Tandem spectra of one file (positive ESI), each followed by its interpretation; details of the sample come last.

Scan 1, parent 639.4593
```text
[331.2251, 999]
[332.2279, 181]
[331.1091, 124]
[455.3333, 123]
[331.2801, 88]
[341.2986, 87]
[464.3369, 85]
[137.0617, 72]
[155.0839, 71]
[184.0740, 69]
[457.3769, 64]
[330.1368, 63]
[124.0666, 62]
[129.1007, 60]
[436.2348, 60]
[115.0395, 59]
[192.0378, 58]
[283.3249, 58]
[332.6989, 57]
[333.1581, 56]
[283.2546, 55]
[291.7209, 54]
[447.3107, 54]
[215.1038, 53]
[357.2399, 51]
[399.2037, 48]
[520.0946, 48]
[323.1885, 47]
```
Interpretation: Ion formula probably C38H64NaO6+. A better scan would help confirm this. Estimated probability 0.77. RT = 8.2 min.
Annotated peaks: 455.3333 C24H48NaO6+ (C14H16 lost) | 357.2399 C21H34NaO3+ | 215.1038 C12H16NaO2+ | 115.0395 C5H7O3+

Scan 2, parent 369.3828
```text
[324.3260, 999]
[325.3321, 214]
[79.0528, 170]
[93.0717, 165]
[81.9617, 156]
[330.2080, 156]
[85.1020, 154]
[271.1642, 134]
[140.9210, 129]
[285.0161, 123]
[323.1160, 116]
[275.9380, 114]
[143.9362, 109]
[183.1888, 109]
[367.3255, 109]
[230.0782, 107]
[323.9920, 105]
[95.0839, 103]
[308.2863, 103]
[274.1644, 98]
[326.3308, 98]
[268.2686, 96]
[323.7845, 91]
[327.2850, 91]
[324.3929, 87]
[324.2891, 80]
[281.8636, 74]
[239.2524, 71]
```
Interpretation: Ion formula probably C23H49N2O+. RT = 7.9 min

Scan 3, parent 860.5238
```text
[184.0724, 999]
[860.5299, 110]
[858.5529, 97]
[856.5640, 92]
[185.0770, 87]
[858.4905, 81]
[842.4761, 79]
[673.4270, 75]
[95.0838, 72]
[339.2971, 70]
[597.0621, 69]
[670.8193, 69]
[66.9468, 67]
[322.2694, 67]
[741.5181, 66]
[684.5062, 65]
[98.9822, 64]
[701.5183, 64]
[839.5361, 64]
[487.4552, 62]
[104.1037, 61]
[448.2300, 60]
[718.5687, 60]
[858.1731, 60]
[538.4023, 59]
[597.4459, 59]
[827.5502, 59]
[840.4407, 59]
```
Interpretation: Ion formula probably C44H79NO13P+. A better scan would help confirm this. Estimated probability 0.73. RT = 7.9 min.
Annotated peaks: 860.5299 C44H79NO13P+ (precursor) | 701.5183 C39H73O10+ (C5H6NO3P lost) | 684.5062 C38H70NO9+ (C6H9O4P lost) | 673.4270 C32H66O12P+ (C12H13NO lost) | 597.4459 C31H66O8P+ | 538.4023 C31H57NO4P+ | 448.2300 C17H39NO10P+

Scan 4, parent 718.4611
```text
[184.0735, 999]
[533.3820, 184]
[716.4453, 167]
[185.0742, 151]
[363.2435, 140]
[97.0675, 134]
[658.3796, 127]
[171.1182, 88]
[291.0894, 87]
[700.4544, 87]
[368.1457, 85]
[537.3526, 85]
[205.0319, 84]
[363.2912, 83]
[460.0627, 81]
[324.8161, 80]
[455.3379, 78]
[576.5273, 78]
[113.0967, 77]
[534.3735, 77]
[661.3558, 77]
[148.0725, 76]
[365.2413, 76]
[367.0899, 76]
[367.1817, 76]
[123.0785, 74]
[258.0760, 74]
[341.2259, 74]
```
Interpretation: A weak lead: PS 31:2, C37H68NO10P, [M+H]+. A better scan would help confirm this. Estimated probability 0.65. RT = 8.1 min.
Annotated peaks: 700.4544 C37H67NO9P+ (H2O lost) | 537.3526 C27H54O8P+ (C10H15NO2 lost) | 533.3820 C32H53O6+ (C5H16NO4P lost) | 455.3379 C26H47O6+ | 368.1457 C14H27NO8P+ | 363.2912 C23H39O3+ | 258.0760 C14H12NO4+ | 113.0967 C7H13O+

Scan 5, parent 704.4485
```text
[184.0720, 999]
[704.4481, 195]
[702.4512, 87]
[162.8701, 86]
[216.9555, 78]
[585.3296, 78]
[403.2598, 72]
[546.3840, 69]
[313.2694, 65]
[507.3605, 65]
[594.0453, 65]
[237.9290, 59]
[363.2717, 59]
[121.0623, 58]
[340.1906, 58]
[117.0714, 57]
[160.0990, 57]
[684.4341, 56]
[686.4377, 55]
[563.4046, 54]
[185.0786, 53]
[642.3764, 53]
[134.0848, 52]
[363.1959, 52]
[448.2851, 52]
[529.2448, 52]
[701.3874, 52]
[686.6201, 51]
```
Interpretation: Ion formula probably C36H67NO10P+. Likely class: Glycerophospholipids. Estimated probability 0.85. RT = 7.9 min.
Annotated peaks: 704.4481 C36H67NO10P+ (precursor) | 686.4377 C36H65NO9P+ (H2O lost) | 642.3764 C33H57NO9P+ (C3H10O lost) | 563.4046 C30H60O7P+ (C6H7NO3 lost) | 507.3605 C30H52O4P+ (C6H15NO6 lost) | 403.2598 C21H40O5P+ | 363.1959 C24H27O3+ | 340.1906 C21H26NO3+

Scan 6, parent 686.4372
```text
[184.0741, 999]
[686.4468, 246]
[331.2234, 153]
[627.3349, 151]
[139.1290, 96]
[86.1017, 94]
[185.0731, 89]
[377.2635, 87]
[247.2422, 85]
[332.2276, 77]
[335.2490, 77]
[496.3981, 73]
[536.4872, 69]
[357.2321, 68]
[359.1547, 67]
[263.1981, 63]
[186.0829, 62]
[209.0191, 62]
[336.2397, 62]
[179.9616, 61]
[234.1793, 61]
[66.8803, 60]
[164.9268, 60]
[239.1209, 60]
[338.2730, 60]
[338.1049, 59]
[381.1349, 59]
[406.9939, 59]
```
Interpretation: A weak lead: PS O-30:4, C36H64NO9P, [M+H]+. A better scan would help confirm this. Estimated probability 0.69. RT = 8.1 min.
Annotated peaks: 686.4468 C36H65NO9P+ (precursor) | 496.3981 C29H54NO5+ (C7H11O4P lost) | 336.2397 C16H34NO6+ | 247.2422 C18H31+

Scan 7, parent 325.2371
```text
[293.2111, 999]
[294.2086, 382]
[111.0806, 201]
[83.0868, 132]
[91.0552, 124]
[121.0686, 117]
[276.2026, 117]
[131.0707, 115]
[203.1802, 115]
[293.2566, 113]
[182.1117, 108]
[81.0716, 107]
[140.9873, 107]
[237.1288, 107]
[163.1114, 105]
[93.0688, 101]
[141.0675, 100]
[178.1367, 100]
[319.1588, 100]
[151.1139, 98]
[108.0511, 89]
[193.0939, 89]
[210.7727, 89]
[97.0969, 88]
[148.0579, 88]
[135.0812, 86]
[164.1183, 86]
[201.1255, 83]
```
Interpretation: Ion formula probably C19H33O4+. Estimated probability 0.84. RT = 7.7 min.
Annotated peaks: 293.2111 C18H29O3+ (CH4O lost) | 203.1802 C15H23+ (C4H10O4 lost) | 163.1114 C11H15O+ (C8H18O3 lost) | 135.0812 C9H11O+ (C10H22O3 lost) | 131.0707 C6H11O3+ (C13H22O lost) | 111.0806 C7H11O+ | 91.0552 C7H7+

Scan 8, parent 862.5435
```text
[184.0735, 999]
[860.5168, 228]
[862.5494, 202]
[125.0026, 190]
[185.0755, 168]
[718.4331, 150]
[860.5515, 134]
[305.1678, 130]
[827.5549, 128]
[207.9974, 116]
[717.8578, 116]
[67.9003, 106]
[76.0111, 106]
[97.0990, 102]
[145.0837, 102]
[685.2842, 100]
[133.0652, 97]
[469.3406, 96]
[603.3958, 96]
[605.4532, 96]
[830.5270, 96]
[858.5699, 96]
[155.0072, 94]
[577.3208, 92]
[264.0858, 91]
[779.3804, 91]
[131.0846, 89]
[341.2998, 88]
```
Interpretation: Ion formula probably C44H81NO13P+. RT = 8.2 min

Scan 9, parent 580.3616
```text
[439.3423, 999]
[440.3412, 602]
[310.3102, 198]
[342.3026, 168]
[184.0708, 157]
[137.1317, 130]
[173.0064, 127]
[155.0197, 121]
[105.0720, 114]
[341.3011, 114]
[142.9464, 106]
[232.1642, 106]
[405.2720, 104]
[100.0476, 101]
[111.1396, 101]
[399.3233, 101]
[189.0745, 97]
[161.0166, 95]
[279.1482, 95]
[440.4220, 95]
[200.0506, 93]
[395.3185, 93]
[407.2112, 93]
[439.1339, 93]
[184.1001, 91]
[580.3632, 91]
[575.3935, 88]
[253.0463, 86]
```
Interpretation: Ion formula probably C28H55NO9P+. A better scan would help confirm this. Estimated probability 0.80. RT = 7.8 min.
Annotated peaks: 580.3632 C28H55NO9P+ (precursor) | 439.3423 C26H47O5+ (C2H8NO4P lost) | 399.3233 C27H43O2+ (CH12NO7P lost) | 310.3102 C20H40NO+ | 253.0463 C8H14O7P+ | 137.1317 C10H17+

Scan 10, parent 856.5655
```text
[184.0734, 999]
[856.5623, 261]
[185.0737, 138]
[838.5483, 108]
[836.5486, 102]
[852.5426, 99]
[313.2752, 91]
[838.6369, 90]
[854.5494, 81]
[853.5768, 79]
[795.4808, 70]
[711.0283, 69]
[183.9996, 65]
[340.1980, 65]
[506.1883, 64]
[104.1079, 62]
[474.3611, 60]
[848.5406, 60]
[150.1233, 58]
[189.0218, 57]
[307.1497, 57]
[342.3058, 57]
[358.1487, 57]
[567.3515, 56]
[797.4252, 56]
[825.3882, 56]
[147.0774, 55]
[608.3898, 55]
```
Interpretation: Ion formula probably C46H83NO11P+. Estimated probability 0.63. RT = 8.3 min.
Annotated peaks: 856.5623 C46H83NO11P+ (precursor) | 608.3898 C30H59NO9P+ | 358.1487 C16H24NO8+ | 340.1980 C14H30NO8+ | 313.2752 C19H37O3+ | 307.1497 C24H19+ | 183.9996 C3H7NO6P+ | 104.1079 C5H14NO+

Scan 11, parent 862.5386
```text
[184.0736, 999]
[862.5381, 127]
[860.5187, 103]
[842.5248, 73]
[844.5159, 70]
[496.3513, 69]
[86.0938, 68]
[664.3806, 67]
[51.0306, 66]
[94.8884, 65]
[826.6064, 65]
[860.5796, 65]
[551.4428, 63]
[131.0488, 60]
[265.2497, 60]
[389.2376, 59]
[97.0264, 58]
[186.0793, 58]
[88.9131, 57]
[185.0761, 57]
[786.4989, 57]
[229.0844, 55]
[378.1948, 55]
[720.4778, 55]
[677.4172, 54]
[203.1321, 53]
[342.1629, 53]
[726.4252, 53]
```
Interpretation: Ion formula probably C49H78NNaO8P+. This ion alone may not settle the call. Estimated probability 0.69. RT = 7.7 min.
Annotated peaks: 862.5381 C49H78NNaO8P+ (precursor) | 496.3513 C26H52NNaO4P+ | 265.2497 C16H34NaO+ | 131.0488 C9H7O+ | 97.0264 C3H6NaO2+

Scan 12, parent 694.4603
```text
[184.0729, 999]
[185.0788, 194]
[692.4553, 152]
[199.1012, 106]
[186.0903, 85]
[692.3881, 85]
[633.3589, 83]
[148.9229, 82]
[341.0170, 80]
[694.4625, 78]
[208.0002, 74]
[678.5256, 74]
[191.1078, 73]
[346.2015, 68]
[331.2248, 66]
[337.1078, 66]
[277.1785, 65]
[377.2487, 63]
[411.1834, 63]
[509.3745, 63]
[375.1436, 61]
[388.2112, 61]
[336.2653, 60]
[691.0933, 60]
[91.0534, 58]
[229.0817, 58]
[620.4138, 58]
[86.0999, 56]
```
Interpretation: A weak lead: PS 29:0, C35H68NO10P, [M+H]+. A better scan would help confirm this. Estimated probability 0.57. RT = 8.2 min.
Annotated peaks: 388.2112 C15H35NO8P+ | 377.2487 C26H33O2+ | 346.2015 C20H28NO4+ | 336.2653 C17H39NO3P+ | 331.2248 C21H31O3+ | 277.1785 C17H25O3+ | 208.0002 C5H7NO6P+ | 191.1078 C12H15O2+ | 186.0903 C12H12NO+ | 91.0534 C7H7+

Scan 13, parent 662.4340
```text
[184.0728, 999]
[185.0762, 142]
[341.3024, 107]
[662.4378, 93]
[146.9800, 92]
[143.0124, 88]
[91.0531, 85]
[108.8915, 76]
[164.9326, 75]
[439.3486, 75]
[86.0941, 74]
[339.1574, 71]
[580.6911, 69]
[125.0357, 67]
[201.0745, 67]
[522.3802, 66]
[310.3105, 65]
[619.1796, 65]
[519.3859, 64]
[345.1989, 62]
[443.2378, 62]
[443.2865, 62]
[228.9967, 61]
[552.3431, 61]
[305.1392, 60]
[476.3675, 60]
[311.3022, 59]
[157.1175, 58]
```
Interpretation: A weak lead: PS O-28:2, C34H64NO9P, [M+H]+. A better scan would help confirm this. Estimated probability 0.67. RT = 7.9 min.
Annotated peaks: 662.4378 C34H65NO9P+ (precursor) | 522.3802 C30H52NO6+ (C4H13O3P lost) | 443.2378 C19H40O9P+ | 310.3105 C20H40NO+ | 305.1392 C17H21O5+ | 125.0357 C3H10O3P+

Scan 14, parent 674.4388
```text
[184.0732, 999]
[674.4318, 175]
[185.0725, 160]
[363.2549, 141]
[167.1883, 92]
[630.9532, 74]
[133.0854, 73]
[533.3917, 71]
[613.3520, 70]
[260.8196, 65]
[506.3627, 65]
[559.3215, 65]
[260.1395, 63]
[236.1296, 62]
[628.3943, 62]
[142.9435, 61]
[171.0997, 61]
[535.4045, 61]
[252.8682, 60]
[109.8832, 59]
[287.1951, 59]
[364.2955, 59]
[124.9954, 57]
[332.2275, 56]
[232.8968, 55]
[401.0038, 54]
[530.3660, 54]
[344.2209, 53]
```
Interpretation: Ion formula probably C35H65NO9P+. Likely class: Glycerophospholipids. Estimated probability 0.81. RT = 8.3 min.
Annotated peaks: 674.4318 C35H65NO9P+ (precursor) | 628.3943 C33H59NO8P+ (C2H6O lost) | 364.2955 C19H43NO3P+ | 260.1395 C12H23NO3P+

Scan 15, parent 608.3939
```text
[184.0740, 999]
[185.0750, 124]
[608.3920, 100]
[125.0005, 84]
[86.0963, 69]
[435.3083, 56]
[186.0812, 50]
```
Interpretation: A weak lead: PC 22:1;O, C30H58NO9P, [M+H]+. Estimated probability 0.58. RT = 7.8 min.
Annotated peaks: 608.3920 C30H59NO9P+ (precursor) | 125.0005 C2H6O4P+ | 86.0963 C5H12N+

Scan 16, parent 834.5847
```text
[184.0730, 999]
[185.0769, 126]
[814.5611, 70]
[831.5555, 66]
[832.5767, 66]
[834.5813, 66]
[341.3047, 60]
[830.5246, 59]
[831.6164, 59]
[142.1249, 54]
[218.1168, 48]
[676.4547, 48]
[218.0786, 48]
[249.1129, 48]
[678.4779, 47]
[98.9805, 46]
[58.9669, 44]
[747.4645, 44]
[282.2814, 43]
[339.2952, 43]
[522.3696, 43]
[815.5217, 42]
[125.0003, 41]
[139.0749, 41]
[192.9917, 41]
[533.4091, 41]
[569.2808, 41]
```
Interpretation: Ion formula probably C44H85NO11P+. Estimated probability 0.82. RT = 8.0 min.
Annotated peaks: 676.4547 C35H67NO9P+ (C9H18O2 lost) | 341.3047 C21H41O3+ | 249.1129 C14H17O4+ | 218.1168 C13H16NO2+ | 218.0786 C5H17NO6P+ | 139.0749 C8H11O2+ | 125.0003 C2H6O4P+

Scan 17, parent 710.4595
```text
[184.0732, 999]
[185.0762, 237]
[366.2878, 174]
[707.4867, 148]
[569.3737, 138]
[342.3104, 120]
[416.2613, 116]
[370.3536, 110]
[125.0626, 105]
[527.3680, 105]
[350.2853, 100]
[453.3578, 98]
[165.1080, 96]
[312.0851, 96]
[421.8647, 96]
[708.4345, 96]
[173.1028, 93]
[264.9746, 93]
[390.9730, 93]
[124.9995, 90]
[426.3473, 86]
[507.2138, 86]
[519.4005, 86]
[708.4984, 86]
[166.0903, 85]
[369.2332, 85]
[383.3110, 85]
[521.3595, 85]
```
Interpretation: By mass alone: 173.1028 C6H13N4O2+. No confident formula. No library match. RT = 7.8 min

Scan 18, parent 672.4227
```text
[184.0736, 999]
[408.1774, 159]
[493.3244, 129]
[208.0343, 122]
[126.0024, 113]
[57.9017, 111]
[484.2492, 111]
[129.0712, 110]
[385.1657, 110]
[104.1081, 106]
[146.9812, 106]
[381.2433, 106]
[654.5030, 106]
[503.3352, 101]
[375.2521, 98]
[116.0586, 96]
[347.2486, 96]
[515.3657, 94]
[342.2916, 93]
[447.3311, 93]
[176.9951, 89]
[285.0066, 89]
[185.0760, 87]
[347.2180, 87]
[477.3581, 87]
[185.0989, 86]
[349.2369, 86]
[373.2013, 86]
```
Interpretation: Ion formula probably C35H63NO9P+. Estimated probability 0.58. RT = 7.8 min.
Annotated peaks: 515.3657 C32H52O3P+ (C3H11NO6 lost) | 477.3581 C29H49O5+ (C6H14NO4P lost) | 408.1774 C17H31NO8P+ | 385.1657 C18H28NO6P+• | 381.2433 C21H36NO3P+• | 375.2521 C23H35O4+ | 349.2369 C21H33O4+ | 176.9951 C5H6O5P+ | 126.0024 CH4NO6+

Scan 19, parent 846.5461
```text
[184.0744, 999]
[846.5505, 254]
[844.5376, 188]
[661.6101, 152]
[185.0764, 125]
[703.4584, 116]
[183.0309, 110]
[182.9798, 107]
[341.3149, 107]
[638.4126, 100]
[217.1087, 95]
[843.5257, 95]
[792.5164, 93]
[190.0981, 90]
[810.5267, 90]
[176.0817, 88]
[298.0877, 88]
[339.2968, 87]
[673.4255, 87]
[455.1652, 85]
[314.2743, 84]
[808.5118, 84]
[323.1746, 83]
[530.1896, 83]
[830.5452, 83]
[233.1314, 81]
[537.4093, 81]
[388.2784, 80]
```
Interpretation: Likely formula C44H80NO12P ([M+H]+, ion C44H81NO12P+). Estimated probability 0.75. RT = 7.8 min.
Ranked candidates for C44H80NO12P [M+H]+: CCCCCCCCCCCCCCCC(=O)OCC(COP(=O)([O-])OCC[N+](C)(C)C)OC(=O)CCCC=CCC1C2CC(OO2)C1C=CC(CCCCC)OO (6%) | CCC=CCC(O)C=CC1OC(O)CC(O)C1CC=CCCCC(=O)OC(COC(=O)CCCCCCCCCCCCCCC)COP(=O)([O-])OCC[N+](C)(C)C (5%) | CCCCCCC=CCCCCCCCC(=O)OC(COC(=O)CCCCC(=O)CC1C(O)CC(O)C1C=CC(O)CCCCC)COP(=O)([O-])OCC[N+](C)(C)C (4%) | CCCCCCC=CCCCCCCCC(=O)OCC(COP(=O)([O-])OCC[N+](C)(C)C)OC(=O)CCCCC(=O)CC1C(O)CC(O)C1C=CC(O)CCCCC (3%) | CCCCCCC=CCCCCCCCC(=O)OC(COC(=O)CCCC=CCC1C(O)CC(O)OC1C=CC(O)CCCCC)COP(=O)([O-])OCC[N+](C)(C)C (3%) | other (79%)
Annotated peaks: 846.5505 C44H81NO12P+ (precursor) | 810.5267 C44H77NO10P+ (2 H2O lost) | 792.5164 C44H75NO9P+ (3 H2O lost) | 673.4255 C32H66O12P+ (C12H15N lost) | 661.6101 C43H81O4+ (CNO8P lost) | 537.4093 C32H58O4P+ | 298.0877 C20H12NO2+

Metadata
Organism or sample type: Mus musculus
Mass spectrometer: maXis
Sex: female
Extract: ethanol-water (9:1)
Method: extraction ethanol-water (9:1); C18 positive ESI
Genotype: specific pathogen free
Health: healthy
Title: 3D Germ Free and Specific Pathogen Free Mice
